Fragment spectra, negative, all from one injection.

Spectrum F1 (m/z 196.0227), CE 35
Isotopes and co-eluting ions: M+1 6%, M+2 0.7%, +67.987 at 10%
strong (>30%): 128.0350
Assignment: Likely Pyroglutamic acid, O=C1CCC(C(=O)O)N1 (C5H7NO3, [M-H+HCOONa]-). Likely class: Carboxylic acids and derivatives. This ion alone may not settle the call. tR 137 s.
Peak formulas, by exact mass: 128.0350 C5H6NO3- loss of CHNaO2

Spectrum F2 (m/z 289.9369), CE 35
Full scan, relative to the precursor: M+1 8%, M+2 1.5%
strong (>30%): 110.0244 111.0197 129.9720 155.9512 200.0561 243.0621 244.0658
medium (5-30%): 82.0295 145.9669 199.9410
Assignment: Likely inorganic or metal-containing ion. This scan alone may not settle the call. tR 137 s.

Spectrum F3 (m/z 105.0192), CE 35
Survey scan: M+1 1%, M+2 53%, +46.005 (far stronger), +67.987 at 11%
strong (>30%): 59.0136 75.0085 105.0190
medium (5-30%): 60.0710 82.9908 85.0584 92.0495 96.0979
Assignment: Best ion formula, uncertain: C3H5O4-. tR 137 s.
Peak formulas, by exact mass: 59.0136 C2H3O2- loss of CH2O2 | 75.0085 C2H3O3- loss of CH2O | 105.0190 precursor

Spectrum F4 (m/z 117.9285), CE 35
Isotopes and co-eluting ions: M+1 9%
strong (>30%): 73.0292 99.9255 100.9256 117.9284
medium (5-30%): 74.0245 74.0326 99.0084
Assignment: Likely inorganic or metal-containing ion. This scan alone may not settle the call. tR 137 s.

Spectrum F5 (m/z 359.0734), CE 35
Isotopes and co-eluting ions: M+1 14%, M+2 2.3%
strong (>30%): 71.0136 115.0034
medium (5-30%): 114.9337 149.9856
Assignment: Best ion formula, uncertain: C13H15N2O10-. tR 137 s.
Peak formulas, by exact mass: 71.0136 C3H3O2- | 115.0034 C4H3O4-

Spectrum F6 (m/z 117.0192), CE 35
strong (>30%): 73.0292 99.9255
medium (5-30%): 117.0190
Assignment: The ion is C4H5O4-. The spectrum may be mixed. tR 138 s.

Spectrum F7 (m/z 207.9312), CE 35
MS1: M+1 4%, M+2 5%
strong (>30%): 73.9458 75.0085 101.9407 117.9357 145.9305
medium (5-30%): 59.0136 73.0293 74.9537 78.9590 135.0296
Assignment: Likely iron adduct ion: FeC3H4O7-. tR 139 s.

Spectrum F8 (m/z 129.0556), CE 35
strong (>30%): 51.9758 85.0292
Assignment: The ion is C6H9O3-. This scan alone may not settle the call. The spectrum may be mixed. tR 139 s.
Ranked candidates for C6H10O3 [M-H]-: 2-Oxohexanoic acid, CCCCC(=O)C(=O)O: 23% | none of these: 77%
Peak formulas, by exact mass: 85.0292 C4H5O2- loss of C2H4O

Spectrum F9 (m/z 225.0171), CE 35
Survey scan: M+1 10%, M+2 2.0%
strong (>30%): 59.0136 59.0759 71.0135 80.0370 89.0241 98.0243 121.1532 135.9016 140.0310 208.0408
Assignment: Best ion formula, uncertain: C6H10O7P-. This scan alone may not settle the call. Some main peaks are unassigned, so the spectrum may be mixed. tR 139 s.

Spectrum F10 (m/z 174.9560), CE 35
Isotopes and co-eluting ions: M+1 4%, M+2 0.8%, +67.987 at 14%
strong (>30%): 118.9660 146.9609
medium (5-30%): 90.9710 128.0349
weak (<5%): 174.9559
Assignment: Likely calcium adduct ion: CaC3H3O6-. tR 140 s.

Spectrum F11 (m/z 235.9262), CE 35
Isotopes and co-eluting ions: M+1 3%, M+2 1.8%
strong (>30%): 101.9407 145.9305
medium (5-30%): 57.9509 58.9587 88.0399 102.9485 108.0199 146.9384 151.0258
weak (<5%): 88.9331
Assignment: Likely inorganic or metal-containing ion. tR 140 s.

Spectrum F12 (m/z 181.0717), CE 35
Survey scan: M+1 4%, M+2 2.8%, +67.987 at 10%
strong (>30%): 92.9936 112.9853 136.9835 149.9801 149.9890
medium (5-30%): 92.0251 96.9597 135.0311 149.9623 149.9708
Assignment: Best ion formula, uncertain: C6H13O6-. This scan alone may not settle the call. Some main peaks are unassigned, so the spectrum may be mixed. tR 141 s.

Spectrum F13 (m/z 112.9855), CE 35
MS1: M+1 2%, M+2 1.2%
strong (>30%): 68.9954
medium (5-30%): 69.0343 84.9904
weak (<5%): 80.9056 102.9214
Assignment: Likely Trifluoroacetic acid, O=C(O)C(F)(F)F (C2HF3O2, [M-H]-). Likely class: Carboxylic acids and derivatives. tR 141 s.
Ranked candidates for C2HF3O2 [M-H]-: Trifluoroacetic acid, O=C(O)C(F)(F)F: 81% | none of these: 19%
Peak formulas, by exact mass: 68.9954 CF3- loss of CO2 | 84.9904 CF3O- loss of CO

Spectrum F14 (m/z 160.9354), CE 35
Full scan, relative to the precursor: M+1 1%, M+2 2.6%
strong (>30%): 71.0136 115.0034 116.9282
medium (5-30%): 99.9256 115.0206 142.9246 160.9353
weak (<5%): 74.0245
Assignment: Likely iron adduct ion: FeCH3N3OS-. tR 142 s.

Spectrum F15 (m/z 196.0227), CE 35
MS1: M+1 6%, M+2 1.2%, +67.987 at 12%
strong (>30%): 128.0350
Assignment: Best ion formula, uncertain: C6H7NNaO5-. This ion alone may not settle the call. tR 142 s.
Peak formulas, by exact mass: 128.0350 C5H6NO3- loss of CHNaO2

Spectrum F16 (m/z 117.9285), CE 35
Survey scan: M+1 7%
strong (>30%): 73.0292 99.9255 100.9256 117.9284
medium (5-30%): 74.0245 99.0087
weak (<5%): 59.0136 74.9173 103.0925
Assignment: Likely inorganic or metal-containing ion. This scan alone may not settle the call. tR 142 s.

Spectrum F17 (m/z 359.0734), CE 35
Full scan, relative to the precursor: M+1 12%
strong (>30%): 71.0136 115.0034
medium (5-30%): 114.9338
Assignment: Best ion formula, uncertain: C13H15N2O10-. tR 142 s.
Peak formulas, by exact mass: 71.0136 C3H3O2- | 115.0034 C4H3O4-

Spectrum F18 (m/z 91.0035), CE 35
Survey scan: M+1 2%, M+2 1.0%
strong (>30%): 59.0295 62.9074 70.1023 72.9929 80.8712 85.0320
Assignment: Best ion formula, uncertain: C2H3O4-. This scan alone may not settle the call. Some main peaks are unassigned, so the spectrum may be mixed. tR 143 s.

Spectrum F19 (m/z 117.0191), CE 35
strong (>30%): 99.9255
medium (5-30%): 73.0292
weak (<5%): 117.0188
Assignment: The ion is C4H5O4-. The spectrum may be mixed. tR 144 s.

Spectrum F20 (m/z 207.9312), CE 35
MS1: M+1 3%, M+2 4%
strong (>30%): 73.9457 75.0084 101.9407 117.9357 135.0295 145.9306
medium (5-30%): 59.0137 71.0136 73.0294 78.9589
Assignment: Likely iron adduct ion: FeC3H4O7-. tR 144 s.

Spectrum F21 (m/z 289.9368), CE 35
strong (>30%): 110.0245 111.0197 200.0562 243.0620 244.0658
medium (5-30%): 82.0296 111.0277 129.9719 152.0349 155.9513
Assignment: Likely inorganic or metal-containing ion. This scan alone may not settle the call. The spectrum may be mixed. tR 144 s.

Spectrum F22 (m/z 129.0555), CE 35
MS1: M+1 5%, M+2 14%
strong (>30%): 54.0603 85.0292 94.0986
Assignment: Best ion formula, uncertain: C6H9O3-. tR 144 s.

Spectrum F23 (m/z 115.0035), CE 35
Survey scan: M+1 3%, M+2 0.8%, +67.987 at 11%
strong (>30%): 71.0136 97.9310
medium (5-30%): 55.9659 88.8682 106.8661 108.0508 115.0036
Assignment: Best ion formula, uncertain: C4H3O4-. tR 145 s.
Ranked candidates for C4H4O4 [M-H]-: Fumaric acid, O=C(O)C=CC(=O)O: 16% | none of these: 84%
Peak formulas, by exact mass: 71.0136 C3H3O2- loss of CO2 | 115.0036 precursor

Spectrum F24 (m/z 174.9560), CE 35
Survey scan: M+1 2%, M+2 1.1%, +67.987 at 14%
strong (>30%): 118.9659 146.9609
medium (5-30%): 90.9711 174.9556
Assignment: Likely calcium adduct ion: CaC3H3O6-. tR 146 s.

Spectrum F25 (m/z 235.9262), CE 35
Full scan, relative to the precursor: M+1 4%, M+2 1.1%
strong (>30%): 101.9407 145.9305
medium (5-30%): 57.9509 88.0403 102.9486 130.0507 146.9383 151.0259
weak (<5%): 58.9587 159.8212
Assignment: Likely inorganic or metal-containing ion. tR 146 s.

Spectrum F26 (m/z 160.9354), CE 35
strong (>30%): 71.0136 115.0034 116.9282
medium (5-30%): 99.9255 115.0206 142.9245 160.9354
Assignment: Likely iron adduct ion: FeCH3N3OS-. tR 147 s.

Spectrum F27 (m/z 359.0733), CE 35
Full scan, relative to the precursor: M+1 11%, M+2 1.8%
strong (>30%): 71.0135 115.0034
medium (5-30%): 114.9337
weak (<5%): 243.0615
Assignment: Best ion formula, uncertain: C13H15N2O10-. tR 148 s.
Peak formulas, by exact mass: 71.0135 C3H3O2- | 115.0034 C4H3O4-

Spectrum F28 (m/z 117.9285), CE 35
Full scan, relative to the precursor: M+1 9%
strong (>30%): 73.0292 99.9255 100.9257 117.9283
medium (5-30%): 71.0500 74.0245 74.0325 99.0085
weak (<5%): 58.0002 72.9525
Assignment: Likely inorganic or metal-containing ion. This scan alone may not settle the call. tR 148 s.

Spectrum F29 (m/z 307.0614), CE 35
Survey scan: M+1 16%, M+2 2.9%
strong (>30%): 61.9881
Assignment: Likely inorganic or metal-containing ion. This scan alone may not settle the call. tR 148 s.

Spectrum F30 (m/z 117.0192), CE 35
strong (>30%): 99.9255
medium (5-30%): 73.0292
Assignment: The ion is C4H5O4-. The spectrum may be mixed. tR 149 s.

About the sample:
Organism: Homo sapiens
Acquired on: Thermo Fusion Tribrid Orbitrap
Sample: treatment: before FMT-AID; material: colon biopsy; clinical group: ulcerative colitis; chromatography: Reversed phase; ACQUITY UPLC CSH C18 (100 x 1 mm, 1.7 um); sample source: Biopsy; factor: Pre-FMT
Dataset: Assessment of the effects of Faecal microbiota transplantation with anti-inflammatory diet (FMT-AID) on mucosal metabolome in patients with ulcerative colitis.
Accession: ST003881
